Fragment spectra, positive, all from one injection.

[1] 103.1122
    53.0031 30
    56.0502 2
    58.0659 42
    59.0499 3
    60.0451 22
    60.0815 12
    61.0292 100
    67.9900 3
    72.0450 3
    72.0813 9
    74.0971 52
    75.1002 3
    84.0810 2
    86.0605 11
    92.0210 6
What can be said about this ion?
By mass alone: 74.0971 C4H12N+, 72.0813 C4H10N+, 60.0815 C3H10N+. RT = 92 s

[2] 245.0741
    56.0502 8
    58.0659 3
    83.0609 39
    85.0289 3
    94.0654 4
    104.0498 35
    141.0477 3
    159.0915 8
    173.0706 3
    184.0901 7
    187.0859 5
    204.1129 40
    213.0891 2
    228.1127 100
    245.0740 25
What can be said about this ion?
The ion is C7H14N2NaO6+. Another ion of the same compound would help confirm this. Some main peaks are unassigned, so the spectrum may be mixed. RT = 96 s

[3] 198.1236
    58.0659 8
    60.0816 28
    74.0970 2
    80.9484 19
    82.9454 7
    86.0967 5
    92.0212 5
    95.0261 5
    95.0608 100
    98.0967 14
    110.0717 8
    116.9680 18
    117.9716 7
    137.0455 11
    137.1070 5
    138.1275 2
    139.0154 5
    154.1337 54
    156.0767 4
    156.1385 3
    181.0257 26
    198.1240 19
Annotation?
Tentative composition C9H16N3O2+. This spectrum alone may not be enough to confirm it. Confidence 0.84. RT = 97 s.
Peak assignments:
  198.1240 C9H16N3O2+ (precursor)
  156.0767 C6H10N3O2+ loss of C3H6
  154.1337 C8H16N3+ loss of CO2
  137.1070 C8H13N2+ loss of CH3NO2
  110.0717 C5H8N3+ loss of C4H8O2
  98.0967 C6H12N+ loss of C3H4N2O2
  95.0608 C5H7N2+ loss of C4H9NO2
  86.0967 C5H12N+ loss of C4H4N2O2
  60.0816 C3H10N+ loss of C6H6N2O2
  58.0659 C3H8N+ loss of C6H8N2O2
Candidates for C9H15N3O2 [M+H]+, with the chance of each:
  0.49 Hercynine, C[N+](C)(C)C(Cc1cnc[nH]1)C(=O)[O-]
  0.51 none of these

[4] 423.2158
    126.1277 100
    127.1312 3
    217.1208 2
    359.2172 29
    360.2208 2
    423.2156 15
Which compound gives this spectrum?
[M+H]+ of C18H34N2O7S; best candidate, uncertain: Lincomycin sulfoxide, CCCC1CC(C(=O)NC(C(C)O)C2OC([S+](C)[O-])C(O)C(O)C2O)N(C)C1. Class: Carboxylic acids and derivatives. Confidence 0.51. RT = 98 s.
Peak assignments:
  423.2156 C18H35N2O7S+ (precursor)
  126.1277 C8H16N+
Candidates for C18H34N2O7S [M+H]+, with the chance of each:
  0.51 Lincomycin sulfoxide, CCCC1CC(C(=O)NC(C(C)O)C2OC([S+](C)[O-])C(O)C(O)C2O)N(C)C1
  0.04 CCCC1CC(NC(=O)C(C(C)O)C2OC([S+](C)[O-])C(O)C(O)C2O)N(C)C1
  0.45 none of these

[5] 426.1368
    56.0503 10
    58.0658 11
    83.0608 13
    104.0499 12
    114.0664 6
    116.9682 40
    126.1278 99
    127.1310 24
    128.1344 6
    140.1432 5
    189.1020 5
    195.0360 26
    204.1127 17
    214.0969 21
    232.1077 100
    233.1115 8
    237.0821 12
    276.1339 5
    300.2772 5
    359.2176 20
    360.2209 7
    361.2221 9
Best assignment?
By mass alone: 126.1278 C8H16N+, 114.0664 C4H8N3O+, 104.0499 C7H6N+, 83.0608 C4H7N2+, 58.0658 C3H8N+. RT = 100 s

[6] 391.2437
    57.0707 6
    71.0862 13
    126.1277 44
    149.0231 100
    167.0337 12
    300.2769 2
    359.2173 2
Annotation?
By mass alone: 126.1277 C8H16N+, 71.0862 C5H11+. RT = 100 s

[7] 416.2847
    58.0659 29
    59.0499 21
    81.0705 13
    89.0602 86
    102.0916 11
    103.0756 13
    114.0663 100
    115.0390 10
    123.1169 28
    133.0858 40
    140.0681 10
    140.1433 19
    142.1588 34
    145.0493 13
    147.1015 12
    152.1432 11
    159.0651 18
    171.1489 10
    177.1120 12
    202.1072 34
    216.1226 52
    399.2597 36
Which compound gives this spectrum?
The ion is C18H42NO9+. Class: Organooxygen compounds. Confidence 0.92. RT = 100 s.
Peak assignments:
  399.2597 C18H39O9+ loss of NH3
  202.1072 C9H16NO4+
  177.1120 C8H17O4+
  159.0651 C7H11O4+
  152.1432 C10H18N+
  147.1015 C7H15O3+
  145.0493 C6H9O4+
  133.0858 C6H13O3+
  123.1169 C9H15+
  115.0390 C5H7O3+
  103.0756 C5H11O2+
  89.0602 C4H9O2+
  81.0705 C6H9+
  59.0499 C3H7O+

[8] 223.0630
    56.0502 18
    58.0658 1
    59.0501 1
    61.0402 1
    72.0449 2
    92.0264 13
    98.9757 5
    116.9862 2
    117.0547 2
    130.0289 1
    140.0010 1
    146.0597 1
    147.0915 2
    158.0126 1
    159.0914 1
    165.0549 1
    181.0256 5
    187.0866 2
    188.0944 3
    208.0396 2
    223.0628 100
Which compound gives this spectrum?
[M+H]+ of C11H11ClN2O; best candidate, uncertain: 4-chloro-1,5-dimethyl-2-phenylpyrazol-3-one, Cc1c(Cl)c(=O)n(-c2ccccc2)n1C. Class: Azoles. Confidence 0.67. RT = 102 s.
Peak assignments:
  223.0628 C11H12ClN2O+ (precursor)
  208.0396 C10H9ClN2O+•
  188.0944 C11H12N2O+•
  187.0866 C11H11N2O+ loss of HCl
  159.0914 C10H11N2+ loss of CHClO
  147.0915 C9H11N2+ loss of C2HClO
  146.0597 C9H8NO+ loss of C2H4ClN
  116.9862 C3H2ClN2O+ loss of C8H10
  98.9757 C3ClN2+ loss of C8H12O
  92.0264 C3H7ClN+ loss of C8H5NO
  72.0449 C3H6NO+ loss of C8H6ClN
  58.0658 C3H8N+ loss of C8H4ClNO
  56.0502 C3H6N+ loss of C8H6ClNO
Candidates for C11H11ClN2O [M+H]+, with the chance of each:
  0.67 4-chloro-1,5-dimethyl-2-phenylpyrazol-3-one, Cc1c(Cl)c(=O)n(-c2ccccc2)n1C
  0.33 none of these

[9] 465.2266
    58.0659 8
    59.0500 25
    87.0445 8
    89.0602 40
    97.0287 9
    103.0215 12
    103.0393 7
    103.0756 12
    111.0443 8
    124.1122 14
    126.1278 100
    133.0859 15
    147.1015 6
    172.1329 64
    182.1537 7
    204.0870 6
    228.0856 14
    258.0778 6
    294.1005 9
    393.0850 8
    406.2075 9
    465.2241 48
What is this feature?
By mass alone: 147.1015 C7H15O3+, 133.0859 C6H13O3+, 126.1278 C8H16N+, 124.1122 C8H14N+, 111.0443 C6H7O2+, 103.0756 C5H11O2+, 103.0393 C4H7O3+, 97.0287 C5H5O2+, 89.0602 C4H9O2+, 87.0445 C4H7O2+. Possible markers: 89.0602 (polyethylene glycol unit). RT = 102 s

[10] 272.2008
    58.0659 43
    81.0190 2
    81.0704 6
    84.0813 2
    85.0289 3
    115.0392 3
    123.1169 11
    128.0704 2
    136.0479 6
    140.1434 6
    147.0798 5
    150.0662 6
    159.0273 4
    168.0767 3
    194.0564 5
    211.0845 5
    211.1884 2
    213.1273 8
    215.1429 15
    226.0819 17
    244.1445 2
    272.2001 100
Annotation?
C18H26NO+; most likely C18H25NO as [M+H]+. No structure assigned. Confidence 0.72. RT = 103 s.
Peak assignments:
  272.2001 C18H26NO+ (precursor)
  215.1429 C15H19O+ loss of C3H7N
  213.1273 C15H17O+ loss of C3H9N
  147.0798 C10H11O+ loss of C8H15N
  140.1434 C9H18N+ loss of C9H8O
  123.1169 C9H15+ loss of C9H11NO
  84.0813 C5H10N+ loss of C13H16O
  81.0704 C6H9+ loss of C12H17NO
  58.0659 C3H8N+
Candidates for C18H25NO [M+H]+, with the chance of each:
  0.26 Dextromethorphan, COc1ccc2c(c1)C13CCCCC1C(C2)N(C)CC3
  0.74 none of these

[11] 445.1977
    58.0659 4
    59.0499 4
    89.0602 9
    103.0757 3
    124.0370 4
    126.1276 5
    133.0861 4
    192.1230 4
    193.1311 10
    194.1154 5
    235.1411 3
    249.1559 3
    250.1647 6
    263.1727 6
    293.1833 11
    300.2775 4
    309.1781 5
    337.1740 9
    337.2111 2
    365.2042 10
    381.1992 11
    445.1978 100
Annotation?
C18H34N2NaO7S+; most likely C18H34N2O7S as [M+Na]+. No structure assigned. Class: Carboxylic acids and derivatives. Confidence 0.91. RT = 103 s.
Peak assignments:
  445.1978 C18H34N2NaO7S+ (precursor)
  337.2111 C16H30N2NaO4+ loss of C2H4O3S
  337.1740 C15H26N2NaO5+ loss of C3H8O2S
  250.1647 C11H24NO5+ loss of C7H10NNaO2S
  249.1559 C15H23NS+•
  194.1154 C9H17NNaO2+
  193.1311 C9H18N2NaO+
  192.1230 C8H18NO4+
  133.0861 C6H13O3+
  126.1276 C8H16N+
  124.0370 C4H7NNaO2+
  103.0757 C5H11O2+
  89.0602 C4H9O2+
  59.0499 C3H7O+
  58.0659 C3H8N+
Candidates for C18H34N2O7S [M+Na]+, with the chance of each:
  0.49 Lincomycin sulfoxide, CCCC1CC(C(=O)NC(C(C)O)C2OC([S+](C)[O-])C(O)C(O)C2O)N(C)C1
  0.51 none of these

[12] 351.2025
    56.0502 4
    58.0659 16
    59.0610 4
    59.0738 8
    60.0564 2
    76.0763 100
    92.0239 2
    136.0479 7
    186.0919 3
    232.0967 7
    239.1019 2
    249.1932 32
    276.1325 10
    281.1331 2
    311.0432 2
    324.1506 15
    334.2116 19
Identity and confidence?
Tentative composition C17H27N4O4+. Confidence 0.55. RT = 104 s.
Peak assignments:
  232.0967 C13H14NO3+ loss of C4H13N3O
  76.0763 C3H10NO+
  59.0610 C2H7N2+
  58.0659 C3H8N+
  56.0502 C3H6N+

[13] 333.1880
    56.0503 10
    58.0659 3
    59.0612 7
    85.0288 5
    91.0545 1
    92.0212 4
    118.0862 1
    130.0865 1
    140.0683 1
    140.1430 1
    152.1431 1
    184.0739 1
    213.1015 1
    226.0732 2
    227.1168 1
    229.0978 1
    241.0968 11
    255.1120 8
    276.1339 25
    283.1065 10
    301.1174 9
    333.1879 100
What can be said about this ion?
The ion is C14H30NaO7+. Another ion of the same compound would help confirm this. RT = 107 s

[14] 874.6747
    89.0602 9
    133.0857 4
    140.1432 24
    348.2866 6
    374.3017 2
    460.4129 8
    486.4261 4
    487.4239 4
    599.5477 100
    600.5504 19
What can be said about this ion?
By mass alone: 140.1432 C9H18N+, 89.0602 C4H9O2+. RT = 107 s

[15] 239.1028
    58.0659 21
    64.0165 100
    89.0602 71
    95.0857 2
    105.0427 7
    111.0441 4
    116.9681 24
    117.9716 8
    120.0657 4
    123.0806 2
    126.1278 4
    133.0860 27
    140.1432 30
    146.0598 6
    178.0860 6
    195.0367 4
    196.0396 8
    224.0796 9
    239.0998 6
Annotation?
Tentative composition C11H15N2O4+. Confidence 0.55. RT = 109 s.
Peak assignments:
  178.0860 C10H12NO2+ loss of CH3NO2
  146.0598 C9H8NO+ loss of C2H7NO3
  111.0441 C6H7O2+ loss of C5H8N2O2
  89.0602 C4H9O2+ loss of C7H6N2O2
  58.0659 C3H8N+ loss of C8H7NO4

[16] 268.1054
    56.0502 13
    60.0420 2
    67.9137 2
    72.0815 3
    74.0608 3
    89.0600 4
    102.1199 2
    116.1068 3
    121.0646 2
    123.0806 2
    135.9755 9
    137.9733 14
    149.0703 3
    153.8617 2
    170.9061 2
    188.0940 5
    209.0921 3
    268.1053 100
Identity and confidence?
The ion is C13H15N3NaO2+. Another ion of the same compound would help confirm this. RT = 111 s

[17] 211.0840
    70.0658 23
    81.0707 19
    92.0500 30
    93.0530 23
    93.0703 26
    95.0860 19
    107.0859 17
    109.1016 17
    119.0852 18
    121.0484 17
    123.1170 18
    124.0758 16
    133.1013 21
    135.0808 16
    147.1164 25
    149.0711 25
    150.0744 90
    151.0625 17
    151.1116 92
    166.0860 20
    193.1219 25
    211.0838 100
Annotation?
Precursor loses C2H4O2 to 151.0625, C2H8NO4P to 70.0658. By mass alone: 135.0808 C9H11O+, 107.0859 C8H11+, 95.0860 C7H11+, 93.0703 C7H9+, 92.0500 C6H6N+, 70.0658 C4H8N+. Possible markers: 70.0658 (proline immonium). RT = 111 s

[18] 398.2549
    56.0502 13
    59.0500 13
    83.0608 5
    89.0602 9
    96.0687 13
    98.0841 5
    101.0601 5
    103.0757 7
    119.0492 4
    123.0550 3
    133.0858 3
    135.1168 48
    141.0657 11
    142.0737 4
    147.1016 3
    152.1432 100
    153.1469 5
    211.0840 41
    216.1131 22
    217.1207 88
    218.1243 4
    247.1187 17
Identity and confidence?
By mass alone: 152.1432 C10H18N+, 135.1168 C10H15+, 103.0757 C5H11O2+, 89.0602 C4H9O2+. RT = 111 s

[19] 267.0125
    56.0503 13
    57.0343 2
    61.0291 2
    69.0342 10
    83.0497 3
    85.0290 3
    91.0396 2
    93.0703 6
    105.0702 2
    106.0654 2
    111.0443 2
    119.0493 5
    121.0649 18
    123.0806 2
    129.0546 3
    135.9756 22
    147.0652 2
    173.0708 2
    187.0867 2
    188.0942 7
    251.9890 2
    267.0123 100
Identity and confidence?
[M+H]+ of C11H11BrN2O, probably 4-Bromoantipyrine, Cc1c(Br)c(=O)n(-c2ccccc2)n1C. Confidence 0.82. RT = 113 s.
Peak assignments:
  267.0123 C11H12BrN2O+ (precursor)
  188.0942 C11H12N2O+•
  187.0867 C11H11N2O+ (*c1c(C)n(C)n(-c2ccccc2)c1=O)
  173.0708 C10H9N2O+ loss of CH3Br
  135.9756 C3H7BrN+ loss of C8H5NO
  123.0806 C8H11O+ loss of C3HBrN2
  121.0649 C8H9O+ loss of C3H3BrN2
  119.0493 C8H7O+ loss of C3H5BrN2
  106.0654 C7H8N+ loss of C4H4BrNO
  105.0702 C8H9+ loss of C3H3BrN2O
  93.0703 C7H9+ loss of C4H3BrN2O
  83.0497 C5H7O+ loss of C6H5BrN2
  69.0342 C4H5O+ loss of C7H7BrN2
  57.0343 C3H5O+
  56.0503 C3H6N+
Candidates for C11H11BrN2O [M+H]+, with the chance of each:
  0.82 4-Bromoantipyrine, Cc1c(Br)c(=O)n(-c2ccccc2)n1C
  0.18 none of these

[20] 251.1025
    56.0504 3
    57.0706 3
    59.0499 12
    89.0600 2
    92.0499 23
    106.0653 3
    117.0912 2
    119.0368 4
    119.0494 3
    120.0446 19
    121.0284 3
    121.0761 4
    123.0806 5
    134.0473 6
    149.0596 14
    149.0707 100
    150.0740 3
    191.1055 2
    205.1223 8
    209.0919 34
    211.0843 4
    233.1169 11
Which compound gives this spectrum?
C12H15N2O4+; most likely C12H14N2O4 as [M+H]+. No structure assigned. Confidence 0.78. RT = 114 s.
Peak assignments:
  209.0919 C10H13N2O3+ loss of C2H2O
  149.0707 C8H9N2O+ loss of C4H6O3
  149.0596 C9H9O2+ loss of C3H6N2O2
  123.0806 C8H11O+ loss of C4H4N2O3
  120.0446 C7H6NO+ loss of C5H9NO3
  92.0499 C6H6N+ loss of C6H9NO4
  59.0499 C3H7O+ loss of C9H8N2O3

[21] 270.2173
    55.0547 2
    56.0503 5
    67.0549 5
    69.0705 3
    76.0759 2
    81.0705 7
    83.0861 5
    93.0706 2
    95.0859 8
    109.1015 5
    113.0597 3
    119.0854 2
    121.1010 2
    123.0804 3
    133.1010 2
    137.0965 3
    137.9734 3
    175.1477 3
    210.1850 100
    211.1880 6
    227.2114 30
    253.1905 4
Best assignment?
C14H28N3O2+; most likely C14H27N3O2 as [M+H]+. No structure assigned. Confidence 0.87. RT = 115 s.
Peak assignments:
  210.1850 C13H24NO+ loss of CH4N2O
  109.1015 C8H13+ loss of C6H15N3O2
  95.0859 C7H11+ loss of C7H17N3O2
  83.0861 C6H11+ loss of C8H17N3O2
  81.0705 C6H9+ loss of C8H19N3O2
  67.0549 C5H7+
  56.0503 C3H6N+

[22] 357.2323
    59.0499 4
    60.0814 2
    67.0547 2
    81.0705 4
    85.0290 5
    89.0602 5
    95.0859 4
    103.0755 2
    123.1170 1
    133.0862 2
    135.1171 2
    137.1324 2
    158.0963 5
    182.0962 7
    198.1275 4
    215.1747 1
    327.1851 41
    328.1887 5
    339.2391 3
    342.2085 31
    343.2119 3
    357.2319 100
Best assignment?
C25H29N2+; most likely C25H29N2 as [M]+. No structure assigned. RT = 115 s

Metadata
Source: Homo sapiens
Acquired on: Q-Exactive MS
Study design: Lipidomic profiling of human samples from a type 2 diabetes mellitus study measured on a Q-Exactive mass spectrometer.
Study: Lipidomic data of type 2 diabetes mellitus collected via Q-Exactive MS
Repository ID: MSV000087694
